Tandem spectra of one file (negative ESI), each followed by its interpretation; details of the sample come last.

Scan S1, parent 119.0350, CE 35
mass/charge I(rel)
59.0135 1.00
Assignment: The ion is C4H7O4-. Estimated probability 1.00. The spectrum may be mixed. Eluted at 0.8 min.
Annotated peaks: m/z 59.0135 C2H3O2- (C2H4O2 lost)

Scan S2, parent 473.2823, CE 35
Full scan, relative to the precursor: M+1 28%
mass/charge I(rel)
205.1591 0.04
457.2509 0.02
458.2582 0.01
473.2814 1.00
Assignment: Likely formula C28H43O4P ([M-H]-, ion C28H42O4P-). This scan alone may not settle the call. Estimated probability 0.92. Eluted at 0.8 min.
Annotated peaks: m/z 205.1591 C14H21O- | m/z 457.2509 C27H38O4P- (CH4 lost) | m/z 458.2582 C27H39O4P-• | m/z 473.2814 C28H42O4P- precursor
Chance of each structure for C28H43O4P [M-H]-: bis(2,4-ditert-butylphenyl) hydrogen phosphate, CC(C)(C)c1ccc(OP(=O)(O)Oc2ccc(C(C)(C)C)cc2C(C)(C)C)c(C(C)(C)C)c1 0.39 | bis(3,5-ditert-butyl-4-hydroxyphenyl)phosphinic acid, CC(C)(C)c1cc(P(=O)(O)c2cc(C(C)(C)C)c(O)c(C(C)(C)C)c2)cc(C(C)(C)C)c1O 0.10 | bis(3,5-ditert-butylphenyl) hydrogen phosphate, CC(C)(C)c1cc(OP(=O)(O)Oc2cc(C(C)(C)C)cc(C(C)(C)C)c2)cc(C(C)(C)C)c1 0.04 | other 0.47

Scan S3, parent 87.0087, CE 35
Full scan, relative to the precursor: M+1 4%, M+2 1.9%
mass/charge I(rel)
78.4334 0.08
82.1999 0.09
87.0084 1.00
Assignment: The ion is C3H3O3-. This scan alone may not settle the call. Eluted at 0.8 min.

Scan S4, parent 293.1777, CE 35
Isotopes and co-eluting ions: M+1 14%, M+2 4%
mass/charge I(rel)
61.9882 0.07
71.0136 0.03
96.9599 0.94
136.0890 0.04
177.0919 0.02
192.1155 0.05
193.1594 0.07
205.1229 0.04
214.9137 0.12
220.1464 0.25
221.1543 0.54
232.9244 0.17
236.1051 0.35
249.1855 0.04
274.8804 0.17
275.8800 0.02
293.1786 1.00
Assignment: Likely formula C14H30O4S ([M-H]-, ion C14H29O4S-). Estimated probability 0.76. Eluted at 0.8 min.
Annotated peaks: m/z 96.9599 HO4S- | m/z 193.1594 C13H21O- | m/z 221.1543 C14H21O2- (H8O2S lost) | m/z 293.1786 C14H29O4S- precursor
Chance of each structure for C14H30O4S [M-H]-: Myristyl sulfate, CCCCCCCCCCCCCCOS(=O)(=O)O 0.13 | sodium-tetradecyl-sulfate, CCCCC(CC)CCC(CC(C)C)OS(=O)(=O)O 0.13 | other 0.74

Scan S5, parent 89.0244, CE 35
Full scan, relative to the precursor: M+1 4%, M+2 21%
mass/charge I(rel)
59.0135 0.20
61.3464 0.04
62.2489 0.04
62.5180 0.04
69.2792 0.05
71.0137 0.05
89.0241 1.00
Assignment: Likely formula C3H6O3 ([M-H]-, ion C3H5O3-). Likely class: Organooxygen compounds. Estimated probability 0.99. Eluted at 0.8 min.
Annotated peaks: m/z 59.0135 C2H3O2- (CH2O lost) | m/z 71.0137 C3H3O2- (H2O lost) | m/z 89.0241 C3H5O3- precursor
Chance of each structure for C3H6O3 [M-H]-: Glyceraldehyde, O=CC(O)CO 0.09 | 3-hydroxypropionic acid, O=C(O)CCO 0.09 | Lactic acid, CC(O)C(=O)O 0.05 | other 0.77

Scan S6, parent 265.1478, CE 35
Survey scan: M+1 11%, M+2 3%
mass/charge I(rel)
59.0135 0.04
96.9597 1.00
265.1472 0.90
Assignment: [M-H]- of C12H26O4S; probably Dodecyl sulfate, CCCCCCCCCCCCOS(=O)(=O)O or a near isomer. Likely class: Organic sulfuric acids and derivatives. Estimated probability 0.80. Eluted at 0.8 min.
Annotated peaks: m/z 59.0135 C2H3O2- | m/z 96.9597 HO4S- | m/z 265.1472 C12H25O4S- precursor
Chance of each structure for C12H26O4S [M-H]-: Dodecyl sulfate, CCCCCCCCCCCCOS(=O)(=O)O 0.80 | other 0.20

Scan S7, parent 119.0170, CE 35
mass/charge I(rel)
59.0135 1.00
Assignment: Likely formula C4H8O2S ([M-H]-, ion C4H7O2S-). Estimated probability 0.89. The spectrum may be mixed. Eluted at 0.8 min.
Annotated peaks: m/z 59.0135 C2H3O2- (C2H4S lost)
Chance of each structure for C4H8O2S [M-H]-: 3-(Methylthio)propionic acid, CSCCC(=O)O 0.21 | 2-sulfanylethyl acetate, CC(=O)OCCS 0.03 | other 0.76

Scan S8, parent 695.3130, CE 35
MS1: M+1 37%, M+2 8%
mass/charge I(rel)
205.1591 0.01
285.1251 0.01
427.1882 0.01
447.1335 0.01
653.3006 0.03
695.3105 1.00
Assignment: Candidate ion formulas, none certain: C35H53O10P2- (score 0.42, explains 100%). Neutral losses: C2H2O to 653.3006. Eluted at 0.8 min.

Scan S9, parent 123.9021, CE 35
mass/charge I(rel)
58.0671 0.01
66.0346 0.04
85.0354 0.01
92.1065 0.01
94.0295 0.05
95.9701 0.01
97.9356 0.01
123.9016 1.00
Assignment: No confident match or formula. Eluted at 0.9 min.

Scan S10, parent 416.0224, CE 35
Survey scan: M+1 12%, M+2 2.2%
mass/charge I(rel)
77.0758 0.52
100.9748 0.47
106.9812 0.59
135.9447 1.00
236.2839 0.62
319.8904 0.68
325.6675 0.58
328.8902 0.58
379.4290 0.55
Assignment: Reads as inorganic or metal-containing ion. Estimated probability 0.65. Eluted at 0.9 min.

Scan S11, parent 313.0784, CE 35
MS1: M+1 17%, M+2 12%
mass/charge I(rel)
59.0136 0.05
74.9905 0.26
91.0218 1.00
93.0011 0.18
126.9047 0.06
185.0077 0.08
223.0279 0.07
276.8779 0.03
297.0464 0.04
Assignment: Candidate ion formulas, none certain: C11H21O6S2- (score 0.89, explains 74%); C14H18ClN2O2S- (score 0.10, explains 68%). The first would be C11H22O6S2 as [M-H]-. Assuming C11H21O6S2-: assigned ions: 223.0279 C7H11O6S-, 93.0011 C2H5O2S-, 91.0218 C3H7OS-, 74.9905 C2H3OS-, 59.0136 C2H3O2-. Eluted at 0.9 min.

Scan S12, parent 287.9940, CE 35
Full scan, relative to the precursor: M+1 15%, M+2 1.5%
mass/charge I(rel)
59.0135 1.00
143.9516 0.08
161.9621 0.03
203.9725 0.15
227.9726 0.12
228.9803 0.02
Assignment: Candidate ion formulas, none certain: C8H6N3O7S- (score 0.10, explains 96%); C8H8N3O5P2- (score 0.10, explains 96%). Neutral losses: C2H4O2 to 227.9726. Low-mass fragments fit 59.0135 C2H3O2-. Eluted at 0.9 min.

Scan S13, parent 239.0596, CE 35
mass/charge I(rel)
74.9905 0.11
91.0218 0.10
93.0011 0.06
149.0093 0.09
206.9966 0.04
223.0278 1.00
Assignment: Candidate ion formulas, none certain: C8H15O6S- (score 0.65, explains 76%). The first would be C8H16O6S as [M-H]-. Assuming C8H15O6S-: main product ions: 223.0278 C7H11O6S-, 149.0093 C4H5O6-, 93.0011 C2H5O2S-, 91.0218 C3H7OS-, 74.9905 C2H3OS-. Eluted at 0.9 min.

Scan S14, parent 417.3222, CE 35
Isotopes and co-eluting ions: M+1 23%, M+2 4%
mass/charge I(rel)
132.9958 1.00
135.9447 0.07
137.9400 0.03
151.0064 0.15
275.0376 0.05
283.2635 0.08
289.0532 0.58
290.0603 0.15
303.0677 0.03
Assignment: Tentative composition C23H45O6-. This scan alone may not settle the call. Eluted at 0.9 min.

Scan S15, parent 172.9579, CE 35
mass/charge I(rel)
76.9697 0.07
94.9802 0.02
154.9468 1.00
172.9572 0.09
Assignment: Reads as inorganic or metal-containing ion. Estimated probability 0.80. Eluted at 0.9 min.

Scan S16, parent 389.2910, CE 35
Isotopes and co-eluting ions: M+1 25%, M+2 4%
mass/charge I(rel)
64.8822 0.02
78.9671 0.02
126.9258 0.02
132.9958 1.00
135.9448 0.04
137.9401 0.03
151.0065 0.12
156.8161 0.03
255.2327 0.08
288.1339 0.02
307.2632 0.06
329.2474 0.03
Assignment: Tentative composition C21H41O6-. This scan alone may not settle the call. Eluted at 0.9 min.

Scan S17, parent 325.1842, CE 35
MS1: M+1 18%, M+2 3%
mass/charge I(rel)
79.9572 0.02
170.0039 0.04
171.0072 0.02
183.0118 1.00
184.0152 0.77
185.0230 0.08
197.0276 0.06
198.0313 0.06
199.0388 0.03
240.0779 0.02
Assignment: Likely formula C18H30O3S ([M-H]-, ion C18H29O3S-). Likely class: Benzene and substituted derivatives. This scan alone may not settle the call. Estimated probability 0.92. Eluted at 0.9 min.
Annotated peaks: m/z 183.0118 C8H7O3S- | m/z 197.0276 C9H9O3S-
Chance of each structure for C18H30O3S [M-H]-: 4-dodecan-3-ylbenzenesulfonic acid, CCCCCCCCCC(CC)c1ccc(S(=O)(=O)O)cc1 0.07 | Dodecylbenzenesulfonic acid, CCCCCCCCCCCCc1ccc(S(=O)(=O)O)cc1 0.06 | 4-dodecan-2-ylbenzenesulfonic acid, CCCCCCCCCCC(C)c1ccc(S(=O)(=O)O)cc1 0.05 | other 0.82

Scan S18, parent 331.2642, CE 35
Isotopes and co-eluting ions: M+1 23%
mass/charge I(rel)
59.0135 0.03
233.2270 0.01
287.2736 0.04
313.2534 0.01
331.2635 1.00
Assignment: Likely formula C22H36O2 ([M-H]-, ion C22H35O2-). Likely class: Fatty Acyls. Estimated probability 1.00. Eluted at 0.9 min.
Annotated peaks: m/z 59.0135 C2H3O2- | m/z 233.2270 C17H29- (C5H6O2 lost) | m/z 287.2736 C21H35- (CO2 lost) | m/z 313.2534 C22H33O- (H2O lost) | m/z 331.2635 C22H35O2- precursor

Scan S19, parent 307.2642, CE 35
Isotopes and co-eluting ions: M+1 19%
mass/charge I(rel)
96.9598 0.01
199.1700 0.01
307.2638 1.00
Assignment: Likely formula C20H36O2 ([M-H]-, ion C20H35O2-). Likely class: Fatty Acyls. This scan alone may not settle the call. Estimated probability 0.91. Eluted at 1.0 min.
Annotated peaks: m/z 199.1700 C12H23O2- | m/z 307.2638 C20H35O2- precursor

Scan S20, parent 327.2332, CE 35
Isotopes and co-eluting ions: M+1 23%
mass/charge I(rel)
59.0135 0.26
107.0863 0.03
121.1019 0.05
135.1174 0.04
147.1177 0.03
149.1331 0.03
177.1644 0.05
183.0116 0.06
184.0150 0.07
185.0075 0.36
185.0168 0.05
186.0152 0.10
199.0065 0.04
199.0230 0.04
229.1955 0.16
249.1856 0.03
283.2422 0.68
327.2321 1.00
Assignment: Likely formula C22H32O2 ([M-H]-, ion C22H31O2-). Likely class: Fatty Acyls. Estimated probability 0.96. Eluted at 1.0 min.
Annotated peaks: m/z 59.0135 C2H3O2- | m/z 107.0863 C8H11- | m/z 121.1019 C9H13- | m/z 135.1174 C10H15- | m/z 147.1177 C11H15- | m/z 149.1331 C11H17- | m/z 177.1644 C13H21- | m/z 229.1955 C17H25- (C5H6O2 lost) | m/z 249.1856 C16H25O2- (C6H6 lost) | m/z 283.2422 C21H31- (CO2 lost) | m/z 327.2321 C22H31O2- precursor

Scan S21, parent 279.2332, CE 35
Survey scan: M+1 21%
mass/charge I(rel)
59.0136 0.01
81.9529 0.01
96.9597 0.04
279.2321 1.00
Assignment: The ion is C18H31O2-. Eluted at 1.0 min.

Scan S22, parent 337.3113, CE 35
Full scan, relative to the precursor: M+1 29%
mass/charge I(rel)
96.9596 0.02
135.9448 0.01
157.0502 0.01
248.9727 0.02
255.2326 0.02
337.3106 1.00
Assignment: Likely formula C22H42O2 ([M-H]-, ion C22H41O2-). Eluted at 1.0 min.

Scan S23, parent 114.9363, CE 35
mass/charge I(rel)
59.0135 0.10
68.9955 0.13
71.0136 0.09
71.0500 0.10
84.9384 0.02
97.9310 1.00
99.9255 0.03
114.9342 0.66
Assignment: Unassigned. The spectrum may be mixed. Eluted at 1.0 min.

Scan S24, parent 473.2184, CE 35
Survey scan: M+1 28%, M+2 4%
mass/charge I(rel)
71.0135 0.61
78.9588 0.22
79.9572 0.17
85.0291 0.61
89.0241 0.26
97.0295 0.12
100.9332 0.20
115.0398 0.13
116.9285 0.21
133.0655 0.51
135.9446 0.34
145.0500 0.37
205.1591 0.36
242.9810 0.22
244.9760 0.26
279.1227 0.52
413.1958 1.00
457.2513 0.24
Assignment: Neutral losses: C2H4O2 to 413.1958. Low-mass fragments fit 145.0500 C6H9O4-, 115.0398 C5H7O3-, 97.0295 C5H5O2-, 89.0241 C3H5O3-, 85.0291 C4H5O2-, 71.0135 C3H3O2-. Eluted at 1.0 min.

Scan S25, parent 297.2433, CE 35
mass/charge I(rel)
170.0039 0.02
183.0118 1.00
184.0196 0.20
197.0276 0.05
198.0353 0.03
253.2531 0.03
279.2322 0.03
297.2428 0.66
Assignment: Likely formula C18H34O3 ([M-H]-, ion C18H33O3-). The spectrum may be mixed. Eluted at 1.0 min.

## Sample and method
Organism: Homo sapiens
Acquired on: Thermo Orbitrap Fusion Lumos Tribrid
Clinical group: leukemia
Material: pre-infusion CD19 CAR-T cells
Method: HILIC negative mode
Run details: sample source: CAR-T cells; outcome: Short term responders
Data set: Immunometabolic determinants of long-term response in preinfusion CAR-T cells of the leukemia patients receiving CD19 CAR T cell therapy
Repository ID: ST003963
